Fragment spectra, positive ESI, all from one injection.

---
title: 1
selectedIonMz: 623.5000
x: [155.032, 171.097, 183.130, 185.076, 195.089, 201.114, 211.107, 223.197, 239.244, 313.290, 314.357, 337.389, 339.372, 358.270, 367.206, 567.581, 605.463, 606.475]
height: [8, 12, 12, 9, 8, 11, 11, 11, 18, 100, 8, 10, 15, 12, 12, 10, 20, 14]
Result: Ion formula C41H67O4+; adduct and structure open. A better scan would help confirm this. Retention time: 2645 s.

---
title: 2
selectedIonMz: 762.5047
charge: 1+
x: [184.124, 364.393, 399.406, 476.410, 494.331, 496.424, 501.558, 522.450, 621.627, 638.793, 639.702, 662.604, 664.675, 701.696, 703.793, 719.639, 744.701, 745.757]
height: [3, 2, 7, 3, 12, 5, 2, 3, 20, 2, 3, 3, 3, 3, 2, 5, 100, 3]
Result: Tentative composition C43H73NO8P+. A better scan would help confirm this. Much of the strong signal is not assigned to this ion. Retention time: 2526 s.

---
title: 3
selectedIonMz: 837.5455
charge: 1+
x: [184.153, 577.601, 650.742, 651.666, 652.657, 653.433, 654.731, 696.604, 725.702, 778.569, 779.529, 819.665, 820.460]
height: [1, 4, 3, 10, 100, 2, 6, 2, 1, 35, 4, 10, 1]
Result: Tentative composition C43H82O13P+. Another ion of the same compound would help confirm this. Much of the strong signal is not assigned to this ion. Retention time: 2841 s.

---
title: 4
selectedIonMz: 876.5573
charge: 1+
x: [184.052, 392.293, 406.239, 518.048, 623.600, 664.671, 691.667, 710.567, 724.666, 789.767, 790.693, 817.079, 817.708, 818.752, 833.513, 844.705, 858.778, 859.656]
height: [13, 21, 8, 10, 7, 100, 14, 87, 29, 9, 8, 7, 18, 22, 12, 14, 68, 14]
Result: Tentative composition C45H83NO13P+. Much of the strong signal is not assigned to this ion. Retention time: 2598 s.

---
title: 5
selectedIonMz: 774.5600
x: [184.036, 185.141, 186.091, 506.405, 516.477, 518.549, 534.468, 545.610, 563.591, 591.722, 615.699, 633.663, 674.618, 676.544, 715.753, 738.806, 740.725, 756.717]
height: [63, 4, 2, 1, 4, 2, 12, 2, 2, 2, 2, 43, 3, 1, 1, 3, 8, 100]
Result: Tentative composition C42H81NO9P+. Much of the strong signal is not assigned to this ion. Retention time: 2361 s.

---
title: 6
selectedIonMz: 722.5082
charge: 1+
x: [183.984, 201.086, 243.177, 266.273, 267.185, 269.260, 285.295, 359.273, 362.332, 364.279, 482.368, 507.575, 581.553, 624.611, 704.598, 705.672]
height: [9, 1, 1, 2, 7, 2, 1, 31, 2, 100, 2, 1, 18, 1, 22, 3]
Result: Ion formula C41H73NO7P+; adduct and structure open. A better scan would help confirm this. Retention time: 2664 s.

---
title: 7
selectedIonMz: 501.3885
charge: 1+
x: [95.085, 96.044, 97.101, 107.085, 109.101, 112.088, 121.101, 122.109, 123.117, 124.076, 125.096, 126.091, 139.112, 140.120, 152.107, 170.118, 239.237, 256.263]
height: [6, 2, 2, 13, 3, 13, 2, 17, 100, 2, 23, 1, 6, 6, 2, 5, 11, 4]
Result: Small ions: 139.112 C9H15O+, 125.096 C8H13O+, 123.117 C9H15+, 107.085 C8H11+, 95.085 C7H11+. Tentative formulas, best first: C27H53N2O6+ (100% of fragment height). Retention time: 2623 s.

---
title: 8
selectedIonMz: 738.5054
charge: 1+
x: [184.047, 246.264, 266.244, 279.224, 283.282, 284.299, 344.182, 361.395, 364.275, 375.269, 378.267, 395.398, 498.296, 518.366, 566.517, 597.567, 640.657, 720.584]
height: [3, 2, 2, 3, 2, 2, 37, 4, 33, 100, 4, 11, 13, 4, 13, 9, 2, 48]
assignment: [null, null, null, null, null, null, "C13H31NO7P+", null, null, "C27H35O+", null, null, "C26H45NO6P+", null, null, null, null, null]
Result: Ion formula C41H73NO8P+; adduct and structure open. Class: Glycerophospholipids. A better scan would help confirm this. Retention time: 2834 s.

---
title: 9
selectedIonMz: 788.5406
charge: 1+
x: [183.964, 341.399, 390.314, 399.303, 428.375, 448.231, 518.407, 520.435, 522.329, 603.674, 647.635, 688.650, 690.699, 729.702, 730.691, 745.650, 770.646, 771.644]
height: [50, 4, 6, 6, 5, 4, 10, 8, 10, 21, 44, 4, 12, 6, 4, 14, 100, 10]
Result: Tentative composition C42H79NO10P+. Much of the strong signal is not assigned to this ion. Retention time: 2662 s.

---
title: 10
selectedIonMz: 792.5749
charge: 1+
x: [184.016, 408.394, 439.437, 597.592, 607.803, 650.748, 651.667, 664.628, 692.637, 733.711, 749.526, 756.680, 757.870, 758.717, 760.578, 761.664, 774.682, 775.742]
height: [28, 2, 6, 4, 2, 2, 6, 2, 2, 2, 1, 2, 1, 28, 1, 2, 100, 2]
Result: Tentative composition C42H83NO10P+. Much of the strong signal is not assigned to this ion. Retention time: 2373 s.

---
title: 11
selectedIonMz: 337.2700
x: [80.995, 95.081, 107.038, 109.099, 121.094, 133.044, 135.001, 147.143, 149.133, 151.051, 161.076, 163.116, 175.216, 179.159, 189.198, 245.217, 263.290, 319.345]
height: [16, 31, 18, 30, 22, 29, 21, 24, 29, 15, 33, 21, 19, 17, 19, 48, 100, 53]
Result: Unassigned. Retention time: 2479 s.

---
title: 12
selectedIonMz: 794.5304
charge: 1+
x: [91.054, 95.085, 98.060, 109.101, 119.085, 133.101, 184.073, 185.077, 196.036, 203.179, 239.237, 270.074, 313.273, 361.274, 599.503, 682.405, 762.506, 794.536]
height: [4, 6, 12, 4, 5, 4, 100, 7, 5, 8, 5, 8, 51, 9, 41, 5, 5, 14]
assignment: ["C7H7+", "C7H11+", "C5H8NO+", "C8H13+", "C9H11+", "C10H13+", "C5H15NO4P+", null, "C5H11NO5P+", "C15H23+", "C16H31O+", "C8H17NO7P+", "C19H37O3+", "C23H37O3+", "C39H67O4+ loss of C5H10NO5P", "C36H61NO9P+ loss of C8H16", "C43H73NO8P+ loss of CH4O", "C44H77NO9P+ (precursor)"]
Result: Probably PS O-38:6, C44H76NO9P, as [M+H]+. Retention time: 2609 s.

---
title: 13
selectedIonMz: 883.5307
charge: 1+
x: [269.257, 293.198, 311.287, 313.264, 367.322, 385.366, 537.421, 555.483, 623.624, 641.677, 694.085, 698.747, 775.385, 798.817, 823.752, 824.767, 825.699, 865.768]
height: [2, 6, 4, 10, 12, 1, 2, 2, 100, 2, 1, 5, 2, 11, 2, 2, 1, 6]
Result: Ion formula C47H80O13P+; adduct and structure open. A better scan would help confirm this. Much of the strong signal is not assigned to this ion. Retention time: 2469 s.

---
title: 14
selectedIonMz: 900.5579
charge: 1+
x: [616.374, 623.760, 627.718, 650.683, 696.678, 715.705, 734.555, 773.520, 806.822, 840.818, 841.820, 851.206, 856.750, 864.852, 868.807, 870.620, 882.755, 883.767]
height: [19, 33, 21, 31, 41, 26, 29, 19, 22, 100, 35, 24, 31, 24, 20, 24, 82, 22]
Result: Tentative composition C47H83NO13P+. Another ion of the same compound would help confirm this. Much of the strong signal is not assigned to this ion. Retention time: 2521 s.

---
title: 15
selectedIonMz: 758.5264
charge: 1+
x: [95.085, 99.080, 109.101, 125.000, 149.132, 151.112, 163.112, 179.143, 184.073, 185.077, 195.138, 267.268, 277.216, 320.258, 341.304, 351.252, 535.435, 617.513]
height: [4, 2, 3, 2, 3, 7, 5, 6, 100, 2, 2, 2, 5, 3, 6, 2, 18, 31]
assignment: [null, null, null, null, null, "C10H15O+", "C11H15O+", "C12H19O+", "C5H15NO4P+", null, null, null, "C18H29O2+", null, "C21H41O3+", null, "C33H59O5+", "C39H69O5+ loss of C2H8NO4P"]
Result: Tentative composition C41H77NO9P+. Retention time: 2659 s.

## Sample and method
Organism: Papio anubis
MS platform: LTQ Orbitrap Velos (Thermo Scientific)
Preparation in this study: Lipid extraction from fetal left ventricle tissue; nanoACQUITY UPLC HSS T3 reverse-phase column, positive ESI, LTQ Orbitrap Velos, m/z 200-2000.
This injection: material: fetal cardiac tissue
Project: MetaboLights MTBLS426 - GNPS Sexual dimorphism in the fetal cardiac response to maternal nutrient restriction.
Keywords: Papio anubis
